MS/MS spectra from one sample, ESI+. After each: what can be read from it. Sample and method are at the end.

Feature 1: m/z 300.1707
130.0646 100 C9H8N+
197.1197 25 C14H15N+•
211.1327 24
144.0798 19 C10H10N+
281.0846 16
107.0499 14
160.0741 11
143.0729 10
239.0719 10
121.0621 9
What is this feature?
C17H22N3O2+; most likely C17H21N3O2 as [M+H]+. No structure assigned. Estimated probability 0.80. Retention 3.7 min.

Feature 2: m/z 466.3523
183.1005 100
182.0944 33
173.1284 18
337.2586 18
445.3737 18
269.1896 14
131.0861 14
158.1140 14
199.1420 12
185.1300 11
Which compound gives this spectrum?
Ion formula probably C27H48NO5+. Retention 4.4 min.

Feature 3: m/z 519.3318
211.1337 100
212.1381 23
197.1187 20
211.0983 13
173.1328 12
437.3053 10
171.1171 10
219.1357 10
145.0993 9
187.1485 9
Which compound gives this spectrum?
Composition C30H47O7+; not identified further. A better scan would help confirm this. Retention 4.4 min.

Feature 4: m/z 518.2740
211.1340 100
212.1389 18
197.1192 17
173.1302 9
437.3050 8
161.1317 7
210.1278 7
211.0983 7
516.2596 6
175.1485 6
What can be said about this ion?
Ion formula probably C28H40NO8+. Retention 4.4 min.

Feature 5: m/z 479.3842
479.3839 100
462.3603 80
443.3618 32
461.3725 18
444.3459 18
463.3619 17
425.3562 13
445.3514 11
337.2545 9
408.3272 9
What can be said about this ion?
Ion formula probably C28H51N2O4+. A better scan would help confirm this. Retention 4.0 min.

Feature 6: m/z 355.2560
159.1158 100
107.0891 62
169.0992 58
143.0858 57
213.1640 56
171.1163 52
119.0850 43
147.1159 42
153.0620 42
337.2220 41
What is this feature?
Low-mass fragments fit 147.1159 C11H15+, 143.0858 C11H11+, 119.0850 C9H11+. No confident formula. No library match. Retention 4.7 min.

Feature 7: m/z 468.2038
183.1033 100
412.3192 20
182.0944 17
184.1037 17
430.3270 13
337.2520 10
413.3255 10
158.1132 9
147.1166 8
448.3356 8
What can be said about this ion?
Low-mass fragments fit 147.1166 C11H15+. No confident formula. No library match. Retention 4.4 min.

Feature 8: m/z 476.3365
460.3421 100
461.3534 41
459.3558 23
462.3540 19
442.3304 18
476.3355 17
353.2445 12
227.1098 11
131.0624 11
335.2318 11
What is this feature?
Ion formula probably C28H46NO5+. Retention 4.0 min.

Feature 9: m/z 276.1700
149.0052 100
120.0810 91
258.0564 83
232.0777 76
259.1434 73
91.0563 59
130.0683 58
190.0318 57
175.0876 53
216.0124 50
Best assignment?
Composition C15H22N3O2+; not identified further. A better scan would help confirm this. Retention 1.0 min.

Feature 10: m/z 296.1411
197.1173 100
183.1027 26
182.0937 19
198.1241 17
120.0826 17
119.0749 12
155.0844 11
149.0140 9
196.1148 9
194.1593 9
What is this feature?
Low-mass fragments fit 155.0844 C12H11+. No confident formula. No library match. Retention 4.3 min.

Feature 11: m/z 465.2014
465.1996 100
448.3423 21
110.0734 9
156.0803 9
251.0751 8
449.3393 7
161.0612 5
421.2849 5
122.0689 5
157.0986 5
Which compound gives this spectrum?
Ion formula probably C24H30N2NaO6+. This ion alone may not settle the call. Retention 3.9 min.

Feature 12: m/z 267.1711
211.1457 100
183.1481 71 C10H19N2O+ (loss of C4H4O2)
137.0585 39 C8H9O2+
98.0608 31 C5H8NO+
141.1035 15
166.1246 14
250.1409 12
138.1285 9
113.1069 8 C6H13N2+
162.0720 6
Best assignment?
Ion formula probably C14H23N2O3+. A better scan would help confirm this. Estimated probability 0.87. Retention 0.9 min.

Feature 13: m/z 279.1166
231.1136 100
175.0858 48 C10H11N2O+
203.1173 34 C12H15N2O+ (loss of C2H4OS)
186.0910 27 C12H12NO+ (loss of C2H7NOS)
130.0664 25
120.0802 19 C8H10N+
91.0505 17 C2H7N2O2+
158.0605 15 C10H8NO+
146.0593 13 C9H8NO+
232.1168 13
What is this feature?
C14H19N2O2S+; most likely C14H18N2O2S as [M+H]+. No structure assigned. Likely class: Carboxylic acids and derivatives. Estimated probability 0.94. Retention 3.4 min.
Structure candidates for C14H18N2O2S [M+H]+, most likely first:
- 3-benzyl-6-(2-methylsulfanylethyl)piperazine-2,5-dione, CSCCC1NC(=O)C(Cc2ccccc2)NC1=O (in silico): 0.21
- other: 0.79

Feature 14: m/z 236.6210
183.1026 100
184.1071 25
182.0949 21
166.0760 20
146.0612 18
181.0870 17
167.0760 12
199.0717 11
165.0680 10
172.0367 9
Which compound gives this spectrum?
No confident formula. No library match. Retention 4.3 min.

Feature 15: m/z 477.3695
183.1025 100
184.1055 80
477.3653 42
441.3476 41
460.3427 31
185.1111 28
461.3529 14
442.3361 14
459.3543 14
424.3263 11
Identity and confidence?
Ion formula probably C28H49N2O4+. A better scan would help confirm this. Retention 4.1 min.

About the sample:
Source: Mus musculus
Instrument: impact
Study design: Mouse caecum tissue extracts were profiled by untargeted LC-MS/MS to study metabolites linked to intestinal FXR agonism and colon cancer. Runs include healthy caecum samples, colorectal cancer samples, solvent blanks, wash runs and standard mixes.
Extract: methanol-water (1:1)
Material: caecum tissue
Method: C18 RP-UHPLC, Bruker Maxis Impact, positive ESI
Health: healthy
Dataset: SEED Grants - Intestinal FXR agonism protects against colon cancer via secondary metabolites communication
